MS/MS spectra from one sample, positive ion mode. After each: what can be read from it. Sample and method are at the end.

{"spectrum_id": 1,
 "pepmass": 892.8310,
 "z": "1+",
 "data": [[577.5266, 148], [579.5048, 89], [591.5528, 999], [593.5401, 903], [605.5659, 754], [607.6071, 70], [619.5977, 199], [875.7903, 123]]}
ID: Ion formula probably C56H110NO6+. A better scan would help confirm this. Observed at 29.0 min.

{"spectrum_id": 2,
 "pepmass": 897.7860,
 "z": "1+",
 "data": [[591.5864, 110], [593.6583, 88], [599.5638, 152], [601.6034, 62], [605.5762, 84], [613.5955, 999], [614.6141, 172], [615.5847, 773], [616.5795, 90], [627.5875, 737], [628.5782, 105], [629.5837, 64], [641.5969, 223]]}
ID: Ion formula probably C56H106NaO6+. A better scan would help confirm this. Observed at 29.0 min.

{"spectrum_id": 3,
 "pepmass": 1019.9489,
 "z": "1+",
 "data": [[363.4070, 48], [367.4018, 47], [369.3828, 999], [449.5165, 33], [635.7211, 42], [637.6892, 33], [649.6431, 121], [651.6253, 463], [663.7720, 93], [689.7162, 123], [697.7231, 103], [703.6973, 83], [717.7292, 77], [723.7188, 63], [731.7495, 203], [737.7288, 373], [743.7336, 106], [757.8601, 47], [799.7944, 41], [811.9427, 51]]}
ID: Ion formula probably C72H123O2+. A better scan would help confirm this. Some main peaks are unassigned, so the spectrum may be mixed. Observed at 29.1 min.

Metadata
Sample origin: Homo sapiens
Instrument: LTQ Velos ETD
Preparation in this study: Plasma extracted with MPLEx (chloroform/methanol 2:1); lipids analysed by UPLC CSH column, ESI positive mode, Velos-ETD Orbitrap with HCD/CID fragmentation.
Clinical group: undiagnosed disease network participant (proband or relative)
Method: LC-MS/MS lipidomics, positive mode
Material: blood plasma
Project: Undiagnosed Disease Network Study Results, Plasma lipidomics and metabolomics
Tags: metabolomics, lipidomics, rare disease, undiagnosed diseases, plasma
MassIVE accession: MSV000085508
